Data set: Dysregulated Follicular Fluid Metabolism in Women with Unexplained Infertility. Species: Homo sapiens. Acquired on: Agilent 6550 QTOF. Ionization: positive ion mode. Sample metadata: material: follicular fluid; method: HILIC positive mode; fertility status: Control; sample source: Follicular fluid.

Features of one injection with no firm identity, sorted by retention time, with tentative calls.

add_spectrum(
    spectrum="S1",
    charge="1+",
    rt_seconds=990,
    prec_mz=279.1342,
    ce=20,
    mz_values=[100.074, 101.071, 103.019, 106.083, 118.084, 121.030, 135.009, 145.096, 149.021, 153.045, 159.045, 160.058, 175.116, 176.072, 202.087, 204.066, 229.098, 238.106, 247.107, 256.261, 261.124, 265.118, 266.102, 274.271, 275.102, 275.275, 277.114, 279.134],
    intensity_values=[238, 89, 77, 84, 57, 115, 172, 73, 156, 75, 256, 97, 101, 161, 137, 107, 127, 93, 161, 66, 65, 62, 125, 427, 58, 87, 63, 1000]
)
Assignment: Neutral losses: H2O to 261.124, CH4O to 247.107. Low-mass fragments fit 145.096 C6H13N2O2+, 118.084 C5H12NO2+, 101.071 C4H9N2O+. Formula: undetermined. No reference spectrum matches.

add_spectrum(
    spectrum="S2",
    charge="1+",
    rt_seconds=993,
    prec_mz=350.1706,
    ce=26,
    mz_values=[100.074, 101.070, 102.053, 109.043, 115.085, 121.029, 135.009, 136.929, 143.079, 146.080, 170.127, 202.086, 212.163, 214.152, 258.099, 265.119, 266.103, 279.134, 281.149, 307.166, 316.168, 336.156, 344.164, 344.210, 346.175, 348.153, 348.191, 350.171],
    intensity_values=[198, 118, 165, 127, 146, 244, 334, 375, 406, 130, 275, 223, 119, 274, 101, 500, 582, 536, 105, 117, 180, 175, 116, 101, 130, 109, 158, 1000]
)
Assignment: Neutral losses: HNCO to 307.166. Low-mass fragments fit 170.127 C8H16N3O+, 146.080 C6H12NO3+, 101.070 C4H9N2O+. Formula: undetermined. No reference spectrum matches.

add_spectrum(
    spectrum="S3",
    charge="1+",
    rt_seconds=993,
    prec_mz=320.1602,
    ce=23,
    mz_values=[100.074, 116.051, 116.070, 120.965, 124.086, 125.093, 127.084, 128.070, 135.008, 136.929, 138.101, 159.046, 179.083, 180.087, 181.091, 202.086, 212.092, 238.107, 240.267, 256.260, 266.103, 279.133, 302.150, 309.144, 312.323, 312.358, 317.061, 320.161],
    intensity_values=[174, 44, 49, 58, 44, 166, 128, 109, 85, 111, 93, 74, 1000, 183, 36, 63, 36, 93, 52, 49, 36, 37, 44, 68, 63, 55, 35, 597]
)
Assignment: Low-mass fragments fit 138.101 C7H12N3+, 128.070 C6H10NO2+. Formula: undetermined. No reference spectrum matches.

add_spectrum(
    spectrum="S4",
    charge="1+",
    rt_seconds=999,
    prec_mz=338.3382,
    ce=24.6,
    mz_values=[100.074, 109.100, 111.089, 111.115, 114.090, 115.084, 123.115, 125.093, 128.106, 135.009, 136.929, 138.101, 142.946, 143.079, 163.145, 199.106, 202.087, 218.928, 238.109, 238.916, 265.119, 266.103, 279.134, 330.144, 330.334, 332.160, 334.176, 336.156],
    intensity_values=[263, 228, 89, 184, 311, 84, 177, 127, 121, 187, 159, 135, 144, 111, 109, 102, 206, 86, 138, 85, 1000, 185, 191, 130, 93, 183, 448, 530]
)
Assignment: Ion formula C22H44NO+; adduct and structure open. A better scan would help confirm this. Some main peaks are unassigned, so the spectrum may be mixed.

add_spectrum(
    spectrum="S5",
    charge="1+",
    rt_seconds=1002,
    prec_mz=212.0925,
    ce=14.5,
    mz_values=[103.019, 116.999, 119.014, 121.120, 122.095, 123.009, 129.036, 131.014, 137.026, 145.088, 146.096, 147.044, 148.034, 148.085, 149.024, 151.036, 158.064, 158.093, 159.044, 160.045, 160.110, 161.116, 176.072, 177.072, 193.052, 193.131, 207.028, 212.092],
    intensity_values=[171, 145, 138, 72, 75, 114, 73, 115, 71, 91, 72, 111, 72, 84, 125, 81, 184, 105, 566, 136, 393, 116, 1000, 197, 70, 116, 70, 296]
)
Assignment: Neutral losses: 2 H2O to 176.072. Low-mass fragments fit 148.085 C8H10N3+, 146.096 C10H12N+, 122.095 C8H12N+. Formula: undetermined. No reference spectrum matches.

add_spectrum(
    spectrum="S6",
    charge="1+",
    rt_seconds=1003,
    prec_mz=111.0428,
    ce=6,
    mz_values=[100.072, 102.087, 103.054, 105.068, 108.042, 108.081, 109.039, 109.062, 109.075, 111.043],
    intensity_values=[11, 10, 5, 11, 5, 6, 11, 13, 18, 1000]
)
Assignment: Best ion formula, uncertain: C6H7O2+. May be an in-source fragment.

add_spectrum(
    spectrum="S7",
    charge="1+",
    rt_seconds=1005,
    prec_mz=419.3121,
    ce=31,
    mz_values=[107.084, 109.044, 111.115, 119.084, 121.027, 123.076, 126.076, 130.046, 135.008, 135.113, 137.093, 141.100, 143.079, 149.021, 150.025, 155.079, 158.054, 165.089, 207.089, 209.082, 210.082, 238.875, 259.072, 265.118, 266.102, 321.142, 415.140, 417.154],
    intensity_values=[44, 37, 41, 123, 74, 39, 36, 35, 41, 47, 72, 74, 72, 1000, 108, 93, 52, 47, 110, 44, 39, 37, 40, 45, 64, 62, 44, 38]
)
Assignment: Best ion formula, uncertain: C26H43O4+. A better scan would help confirm this. Some main peaks are unassigned, so the spectrum may be mixed.

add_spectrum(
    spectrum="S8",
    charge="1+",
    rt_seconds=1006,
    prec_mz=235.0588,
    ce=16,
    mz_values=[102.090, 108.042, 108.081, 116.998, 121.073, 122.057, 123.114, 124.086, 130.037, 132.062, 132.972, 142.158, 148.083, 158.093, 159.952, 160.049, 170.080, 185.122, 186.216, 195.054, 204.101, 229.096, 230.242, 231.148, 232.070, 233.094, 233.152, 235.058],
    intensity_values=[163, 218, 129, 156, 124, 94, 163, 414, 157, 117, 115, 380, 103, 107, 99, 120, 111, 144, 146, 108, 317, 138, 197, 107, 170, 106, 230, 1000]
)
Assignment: Low-mass fragments fit 170.080 C8H12NO3+, 124.086 C6H10N3+. Formula: undetermined. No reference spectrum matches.

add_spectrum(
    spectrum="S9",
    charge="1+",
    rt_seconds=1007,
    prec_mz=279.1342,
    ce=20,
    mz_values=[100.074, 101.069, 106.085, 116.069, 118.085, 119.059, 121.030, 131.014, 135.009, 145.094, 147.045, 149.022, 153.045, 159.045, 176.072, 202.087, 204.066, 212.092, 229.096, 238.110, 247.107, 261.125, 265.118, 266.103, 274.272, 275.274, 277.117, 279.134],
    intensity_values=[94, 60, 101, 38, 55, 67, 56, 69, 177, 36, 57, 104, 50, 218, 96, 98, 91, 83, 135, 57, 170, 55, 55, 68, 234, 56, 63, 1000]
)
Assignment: Neutral losses: CH4O to 247.107. Low-mass fragments fit 119.059 C7H7N2+, 118.085 C5H12NO2+, 116.069 C5H10NO2+, 106.085 C4H12NO2+, 101.069 C4H9N2O+. Formula: undetermined. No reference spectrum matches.

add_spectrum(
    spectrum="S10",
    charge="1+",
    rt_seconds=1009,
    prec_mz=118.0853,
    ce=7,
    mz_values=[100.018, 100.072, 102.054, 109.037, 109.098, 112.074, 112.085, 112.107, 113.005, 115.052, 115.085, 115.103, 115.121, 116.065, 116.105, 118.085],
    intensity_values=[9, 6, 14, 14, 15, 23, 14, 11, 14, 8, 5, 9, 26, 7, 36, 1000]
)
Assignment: Ion formula C5H12NO2+; adduct and structure open.

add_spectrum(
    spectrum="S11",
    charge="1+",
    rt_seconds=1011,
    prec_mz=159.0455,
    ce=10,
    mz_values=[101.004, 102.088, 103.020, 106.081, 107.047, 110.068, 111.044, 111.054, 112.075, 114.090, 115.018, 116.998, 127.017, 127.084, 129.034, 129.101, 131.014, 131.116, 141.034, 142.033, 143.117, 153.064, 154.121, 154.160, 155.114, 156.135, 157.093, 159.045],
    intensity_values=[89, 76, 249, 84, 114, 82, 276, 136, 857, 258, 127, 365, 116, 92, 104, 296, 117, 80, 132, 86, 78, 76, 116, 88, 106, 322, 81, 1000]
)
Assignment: Neutral losses: H2O to 141.034, C2H4 to 131.014, C3H6 to 116.998, CH4S to 111.044. Low-mass fragments fit 111.054 C5H7N2O+, 111.044 C6H7O2+. Formula: undetermined. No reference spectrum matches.

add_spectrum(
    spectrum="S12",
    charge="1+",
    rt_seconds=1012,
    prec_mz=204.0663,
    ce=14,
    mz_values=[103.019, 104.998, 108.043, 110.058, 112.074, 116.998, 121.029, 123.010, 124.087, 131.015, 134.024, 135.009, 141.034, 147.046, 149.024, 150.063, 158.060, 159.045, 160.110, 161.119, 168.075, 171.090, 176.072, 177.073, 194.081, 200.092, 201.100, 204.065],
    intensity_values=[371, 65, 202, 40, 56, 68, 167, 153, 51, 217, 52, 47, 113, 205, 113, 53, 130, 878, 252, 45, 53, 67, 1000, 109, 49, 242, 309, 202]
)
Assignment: Neutral losses: CO to 176.072, CH3NO to 159.045, CH2O2 to 158.060. Formula: undetermined. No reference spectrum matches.

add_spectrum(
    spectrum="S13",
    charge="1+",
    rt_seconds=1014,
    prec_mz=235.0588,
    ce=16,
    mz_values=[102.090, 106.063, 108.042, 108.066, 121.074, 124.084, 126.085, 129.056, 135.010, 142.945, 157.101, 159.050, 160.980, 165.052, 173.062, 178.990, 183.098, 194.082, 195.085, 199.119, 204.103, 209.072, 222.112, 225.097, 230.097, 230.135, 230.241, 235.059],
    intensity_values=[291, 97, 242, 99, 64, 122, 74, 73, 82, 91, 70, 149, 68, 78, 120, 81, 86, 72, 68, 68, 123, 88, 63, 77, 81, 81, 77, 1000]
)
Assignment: Formula: undetermined. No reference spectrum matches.

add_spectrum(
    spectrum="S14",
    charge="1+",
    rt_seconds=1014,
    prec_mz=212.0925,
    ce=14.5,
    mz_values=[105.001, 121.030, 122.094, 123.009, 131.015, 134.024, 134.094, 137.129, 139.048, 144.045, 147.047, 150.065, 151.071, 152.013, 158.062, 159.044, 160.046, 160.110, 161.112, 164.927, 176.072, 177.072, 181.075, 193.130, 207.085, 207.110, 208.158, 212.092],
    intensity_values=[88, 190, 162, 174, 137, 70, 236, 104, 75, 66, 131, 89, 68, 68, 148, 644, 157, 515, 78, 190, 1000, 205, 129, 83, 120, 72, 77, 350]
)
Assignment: Neutral losses: 2 H2O to 176.072, C3H9NO2 to 121.030. Formula: undetermined. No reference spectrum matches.

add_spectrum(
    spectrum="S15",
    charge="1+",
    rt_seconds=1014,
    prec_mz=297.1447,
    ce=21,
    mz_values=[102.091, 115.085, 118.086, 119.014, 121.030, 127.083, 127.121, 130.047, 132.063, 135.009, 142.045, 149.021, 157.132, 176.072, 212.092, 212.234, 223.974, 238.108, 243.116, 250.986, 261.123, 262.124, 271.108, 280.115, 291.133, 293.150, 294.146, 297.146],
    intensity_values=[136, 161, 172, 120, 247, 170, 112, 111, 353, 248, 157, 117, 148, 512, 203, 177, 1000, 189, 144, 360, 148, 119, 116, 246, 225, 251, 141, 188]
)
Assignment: Neutral losses: 2 H2O to 261.123. Low-mass fragments fit 127.121 C7H15N2+, 118.086 C5H12NO2+, 115.085 C5H11N2O+, 102.091 C5H12NO+. Formula: undetermined. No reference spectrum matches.

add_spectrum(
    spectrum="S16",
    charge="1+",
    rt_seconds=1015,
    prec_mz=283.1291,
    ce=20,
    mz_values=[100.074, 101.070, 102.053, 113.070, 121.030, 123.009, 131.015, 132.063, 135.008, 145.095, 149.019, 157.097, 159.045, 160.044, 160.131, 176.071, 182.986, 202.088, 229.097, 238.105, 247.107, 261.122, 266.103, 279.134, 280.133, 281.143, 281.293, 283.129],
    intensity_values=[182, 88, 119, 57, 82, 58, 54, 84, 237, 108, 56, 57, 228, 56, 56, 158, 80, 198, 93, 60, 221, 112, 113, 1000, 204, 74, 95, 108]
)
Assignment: Likely metal adduct ion.

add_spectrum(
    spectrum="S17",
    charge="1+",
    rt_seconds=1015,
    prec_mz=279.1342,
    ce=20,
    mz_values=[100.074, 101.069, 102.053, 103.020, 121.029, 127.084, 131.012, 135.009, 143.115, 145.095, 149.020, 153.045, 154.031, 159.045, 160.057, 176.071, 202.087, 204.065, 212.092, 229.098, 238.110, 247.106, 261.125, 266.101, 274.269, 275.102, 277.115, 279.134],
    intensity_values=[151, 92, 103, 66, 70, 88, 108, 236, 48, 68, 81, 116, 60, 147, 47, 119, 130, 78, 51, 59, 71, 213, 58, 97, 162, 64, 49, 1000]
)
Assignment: Neutral losses: H2O to 261.125. Formula: undetermined. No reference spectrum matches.

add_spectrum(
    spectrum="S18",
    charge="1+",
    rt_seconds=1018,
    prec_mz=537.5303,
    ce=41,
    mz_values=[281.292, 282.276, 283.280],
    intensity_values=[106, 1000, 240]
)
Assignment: Tentatively N-[2-(hexadecanoylamino)ethyl]hexadecanamide, CCCCCCCCCCCCCCCC(=O)NCCNC(=O)CCCCCCCCCCCCCCC or a related isomer (C34H68N2O2, [M+H]+). Likely class: Fatty Acyls.
Possible structures for C34H68N2O2 [M+H]+ (probability): 67% N-[2-(hexadecanoylamino)ethyl]hexadecanamide, CCCCCCCCCCCCCCCC(=O)NCCNC(=O)CCCCCCCCCCCCCCC; 33% not listed
Peak assignments: m/z 282.276 C18H36NO+; m/z 281.292 C18H37N2+

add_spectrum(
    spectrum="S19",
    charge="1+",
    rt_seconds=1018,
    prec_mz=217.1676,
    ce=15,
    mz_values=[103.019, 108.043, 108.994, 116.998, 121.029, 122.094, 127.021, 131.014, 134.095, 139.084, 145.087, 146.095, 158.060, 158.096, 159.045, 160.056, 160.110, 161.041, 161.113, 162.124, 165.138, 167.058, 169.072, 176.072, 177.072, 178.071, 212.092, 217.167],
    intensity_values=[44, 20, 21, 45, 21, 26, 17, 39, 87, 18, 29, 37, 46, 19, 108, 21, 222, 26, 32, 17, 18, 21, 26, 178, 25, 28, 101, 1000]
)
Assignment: Low-mass fragments fit 165.138 C10H17N2+, 160.110 C11H14N+, 158.096 C11H12N+, 146.095 C10H12N+, 134.095 C9H12N+. Formula: undetermined. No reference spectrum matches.
